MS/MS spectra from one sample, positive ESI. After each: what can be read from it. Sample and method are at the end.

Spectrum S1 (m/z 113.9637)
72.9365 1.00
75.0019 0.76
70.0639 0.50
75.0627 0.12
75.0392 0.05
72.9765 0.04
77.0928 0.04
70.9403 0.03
Reads as inorganic or metal-containing ion. This scan alone may not settle the call. Eluted at 707 s.

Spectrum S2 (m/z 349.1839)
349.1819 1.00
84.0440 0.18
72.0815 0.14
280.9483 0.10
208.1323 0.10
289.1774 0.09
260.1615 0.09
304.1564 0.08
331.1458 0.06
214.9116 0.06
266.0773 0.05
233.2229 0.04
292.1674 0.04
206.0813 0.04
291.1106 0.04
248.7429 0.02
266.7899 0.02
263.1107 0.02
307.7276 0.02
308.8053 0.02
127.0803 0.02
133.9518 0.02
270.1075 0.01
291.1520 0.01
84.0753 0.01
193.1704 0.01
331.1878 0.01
Low-mass fragments fit 84.0440 C4H6NO+, 72.0815 C4H10N+. Commonly read as 84.0440 (glutamate or glutamine fragment), though other structures fit. Eluted at 709 s.

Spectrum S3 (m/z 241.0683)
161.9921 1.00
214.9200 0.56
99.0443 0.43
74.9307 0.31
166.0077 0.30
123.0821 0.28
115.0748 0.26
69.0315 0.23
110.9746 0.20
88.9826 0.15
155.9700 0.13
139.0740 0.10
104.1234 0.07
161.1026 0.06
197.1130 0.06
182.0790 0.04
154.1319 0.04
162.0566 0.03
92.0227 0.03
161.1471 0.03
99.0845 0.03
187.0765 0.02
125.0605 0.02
Ion formula probably C9H14NaO6+. Eluted at 711 s.

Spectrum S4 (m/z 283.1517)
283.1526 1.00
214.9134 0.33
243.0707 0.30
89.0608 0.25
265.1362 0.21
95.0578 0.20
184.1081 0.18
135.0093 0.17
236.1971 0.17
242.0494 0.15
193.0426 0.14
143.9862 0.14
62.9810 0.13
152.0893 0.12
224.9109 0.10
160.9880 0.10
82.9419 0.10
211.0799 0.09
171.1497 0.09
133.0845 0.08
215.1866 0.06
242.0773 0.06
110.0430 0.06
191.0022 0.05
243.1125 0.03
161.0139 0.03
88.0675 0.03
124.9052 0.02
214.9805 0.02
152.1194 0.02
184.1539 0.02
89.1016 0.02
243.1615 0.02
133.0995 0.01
Ion formula probably C13H24NaO5+. This spectrum alone may not be enough to confirm it. Much of the strong signal is not assigned to this ion. Eluted at 712 s.

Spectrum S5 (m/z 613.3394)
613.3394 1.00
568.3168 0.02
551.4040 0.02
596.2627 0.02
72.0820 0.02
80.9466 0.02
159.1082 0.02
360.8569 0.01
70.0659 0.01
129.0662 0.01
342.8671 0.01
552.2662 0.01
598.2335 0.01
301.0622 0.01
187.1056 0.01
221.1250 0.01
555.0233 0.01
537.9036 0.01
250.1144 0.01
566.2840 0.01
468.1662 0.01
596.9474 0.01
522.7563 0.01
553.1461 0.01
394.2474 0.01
Precursor loses CH3NO to 568.3168. Low-mass fragments fit 70.0659 C4H8N+. Commonly read as 70.0659 (proline immonium), though other structures fit. Eluted at 714 s.

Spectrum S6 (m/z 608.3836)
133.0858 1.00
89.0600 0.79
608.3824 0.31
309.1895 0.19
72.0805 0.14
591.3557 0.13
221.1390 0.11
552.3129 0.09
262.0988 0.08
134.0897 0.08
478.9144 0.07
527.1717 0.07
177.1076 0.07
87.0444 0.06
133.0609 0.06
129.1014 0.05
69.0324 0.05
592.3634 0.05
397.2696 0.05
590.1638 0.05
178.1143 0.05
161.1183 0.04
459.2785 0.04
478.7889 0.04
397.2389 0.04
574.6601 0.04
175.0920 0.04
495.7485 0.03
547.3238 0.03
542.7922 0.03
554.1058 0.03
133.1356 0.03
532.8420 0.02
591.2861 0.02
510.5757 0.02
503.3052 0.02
[M+NH4]+ of C26H54O14, probably HO-PEG13-OH, OCCOCCOCCOCCOCCOCCOCCOCCOCCOCCOCCOCCOCCO. Likely class: Organooxygen compounds. Eluted at 714 s.
Peak formulas, by exact mass: m/z 87.0444 C4H7O2+; m/z 89.0600 C4H9O2+; m/z 133.0858 C6H13O3+; m/z 221.1390 C10H21O5+; m/z 309.1895 C14H29O7+; m/z 459.2785 C20H43O11+; m/z 591.3557 C26H55O14+ (NH3 lost); m/z 608.3824 precursor
Candidates for C26H54O14 [M+NH4]+, with the chance of each: 83% HO-PEG13-OH, OCCOCCOCCOCCOCCOCCOCCOCCOCCOCCOCCOCCOCCO; 17% not listed

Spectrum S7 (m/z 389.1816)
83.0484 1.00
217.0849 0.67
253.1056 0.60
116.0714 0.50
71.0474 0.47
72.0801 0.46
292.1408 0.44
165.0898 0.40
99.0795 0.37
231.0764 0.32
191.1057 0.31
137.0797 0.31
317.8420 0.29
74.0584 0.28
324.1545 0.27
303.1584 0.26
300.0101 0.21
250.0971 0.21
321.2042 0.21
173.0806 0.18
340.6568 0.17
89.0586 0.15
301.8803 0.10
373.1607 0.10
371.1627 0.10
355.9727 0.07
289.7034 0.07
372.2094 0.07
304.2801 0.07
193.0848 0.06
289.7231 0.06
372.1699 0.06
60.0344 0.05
Low-mass fragments fit 116.0714 C5H10NO2+, 72.0801 C4H10N+. Candidate ion formulas, none certain: C19H25N4O5+ 0.29. Eluted at 715 s.

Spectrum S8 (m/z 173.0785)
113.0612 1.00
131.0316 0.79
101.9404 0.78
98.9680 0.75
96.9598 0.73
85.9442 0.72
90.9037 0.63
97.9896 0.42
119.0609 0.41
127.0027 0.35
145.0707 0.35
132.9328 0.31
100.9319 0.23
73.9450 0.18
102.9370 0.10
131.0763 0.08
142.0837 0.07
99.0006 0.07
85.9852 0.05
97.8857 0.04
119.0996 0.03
Precursor loses C3H6 to 131.0316. Low-mass fragments fit 119.0609 C7H7N2+. Eluted at 715 s.

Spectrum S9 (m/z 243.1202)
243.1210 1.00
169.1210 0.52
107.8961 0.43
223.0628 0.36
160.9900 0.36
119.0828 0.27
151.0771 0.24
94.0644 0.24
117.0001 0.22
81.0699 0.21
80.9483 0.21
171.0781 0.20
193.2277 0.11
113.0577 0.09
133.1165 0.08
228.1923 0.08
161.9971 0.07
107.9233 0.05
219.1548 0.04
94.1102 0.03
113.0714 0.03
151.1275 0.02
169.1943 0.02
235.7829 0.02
Precursor loses C2H2O3 to 169.1210. Low-mass fragments fit 113.0714 C5H9N2O+, 94.0644 C6H8N+, 81.0699 C6H9+. Eluted at 717 s.

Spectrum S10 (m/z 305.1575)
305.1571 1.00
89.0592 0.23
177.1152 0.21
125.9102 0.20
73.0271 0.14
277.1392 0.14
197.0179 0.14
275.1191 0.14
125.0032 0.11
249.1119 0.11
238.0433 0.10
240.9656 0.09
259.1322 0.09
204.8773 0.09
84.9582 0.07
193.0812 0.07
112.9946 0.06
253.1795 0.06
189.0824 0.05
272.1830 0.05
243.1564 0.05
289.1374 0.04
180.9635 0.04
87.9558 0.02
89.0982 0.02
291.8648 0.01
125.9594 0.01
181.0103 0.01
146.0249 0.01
Ion formula probably C12H26NaO7+. This scan alone may not settle the call. Eluted at 717 s.

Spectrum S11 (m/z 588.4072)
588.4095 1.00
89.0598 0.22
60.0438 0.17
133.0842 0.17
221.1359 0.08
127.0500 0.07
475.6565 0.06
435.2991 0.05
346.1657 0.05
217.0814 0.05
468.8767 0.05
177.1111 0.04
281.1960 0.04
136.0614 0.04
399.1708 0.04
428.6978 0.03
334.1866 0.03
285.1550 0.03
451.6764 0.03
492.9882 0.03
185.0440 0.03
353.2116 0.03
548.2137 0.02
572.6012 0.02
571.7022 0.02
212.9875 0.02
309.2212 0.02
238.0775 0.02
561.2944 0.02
Low-mass fragments fit 127.0500 C5H7N2O2+, 89.0598 C4H9O2+, 60.0438 C2H6NO+. Commonly read as 89.0598 (polyethylene glycol unit), though other structures fit. Eluted at 717 s.

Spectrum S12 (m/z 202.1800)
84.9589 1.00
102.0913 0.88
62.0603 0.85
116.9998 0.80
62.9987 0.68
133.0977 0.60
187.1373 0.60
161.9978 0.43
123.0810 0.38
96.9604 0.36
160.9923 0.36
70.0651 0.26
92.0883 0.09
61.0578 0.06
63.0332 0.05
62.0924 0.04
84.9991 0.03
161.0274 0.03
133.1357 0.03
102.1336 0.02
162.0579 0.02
C11H24NO2+; most likely C11H23NO2 as [M+H]+. No structure assigned. Much of the strong signal is not assigned to this ion. Eluted at 718 s.

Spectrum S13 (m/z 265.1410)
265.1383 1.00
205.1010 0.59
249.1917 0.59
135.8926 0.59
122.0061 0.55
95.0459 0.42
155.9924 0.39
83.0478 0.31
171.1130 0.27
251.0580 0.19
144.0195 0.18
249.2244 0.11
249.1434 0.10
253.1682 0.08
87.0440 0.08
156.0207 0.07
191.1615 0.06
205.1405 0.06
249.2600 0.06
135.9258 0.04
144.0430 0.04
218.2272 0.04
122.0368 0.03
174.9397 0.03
Low-mass fragments fit 171.1130 C8H15N2O2+, 87.0440 C4H7O2+. Eluted at 720 s.

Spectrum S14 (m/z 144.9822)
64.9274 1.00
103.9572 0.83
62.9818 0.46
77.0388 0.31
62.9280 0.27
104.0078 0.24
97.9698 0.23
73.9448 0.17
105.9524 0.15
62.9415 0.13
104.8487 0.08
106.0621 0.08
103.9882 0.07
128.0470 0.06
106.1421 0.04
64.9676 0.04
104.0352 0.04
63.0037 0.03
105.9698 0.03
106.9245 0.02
Reads as inorganic or metal-containing ion. Eluted at 720 s.

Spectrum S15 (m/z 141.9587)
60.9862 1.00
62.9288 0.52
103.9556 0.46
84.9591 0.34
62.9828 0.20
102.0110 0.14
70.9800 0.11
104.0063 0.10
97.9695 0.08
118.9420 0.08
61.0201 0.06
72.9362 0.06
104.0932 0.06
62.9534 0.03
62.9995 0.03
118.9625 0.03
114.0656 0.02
Reads as inorganic or metal-containing ion. Eluted at 722 s.

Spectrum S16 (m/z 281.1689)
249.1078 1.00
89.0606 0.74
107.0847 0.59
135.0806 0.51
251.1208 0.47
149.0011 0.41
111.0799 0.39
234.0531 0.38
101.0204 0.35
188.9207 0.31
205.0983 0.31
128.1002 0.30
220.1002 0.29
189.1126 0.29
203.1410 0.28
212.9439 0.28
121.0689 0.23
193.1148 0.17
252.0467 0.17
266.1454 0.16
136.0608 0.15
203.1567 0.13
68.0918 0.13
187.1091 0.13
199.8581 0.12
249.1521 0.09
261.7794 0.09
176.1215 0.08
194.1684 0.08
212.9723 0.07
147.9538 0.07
Low-mass fragments fit 135.0806 C9H11O+, 107.0847 C8H11+. Eluted at 722 s.

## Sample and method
Species: Homo sapiens
MS platform: 6540 Q-TOF LC/MS
Study design: Human MAIT cells from healthy donors were stimulated for 16 h with cytokines (IL-12/IL-18), anti-CD3/CD28 antibodies or both, and compared with unstimulated cells. The study asks how TCR-dependent and TCR-independent stimulation change the intracellular metabolome.
Treatment: IL-12/IL-18 plus anti-CD3/CD28
Time: 16 h
Material: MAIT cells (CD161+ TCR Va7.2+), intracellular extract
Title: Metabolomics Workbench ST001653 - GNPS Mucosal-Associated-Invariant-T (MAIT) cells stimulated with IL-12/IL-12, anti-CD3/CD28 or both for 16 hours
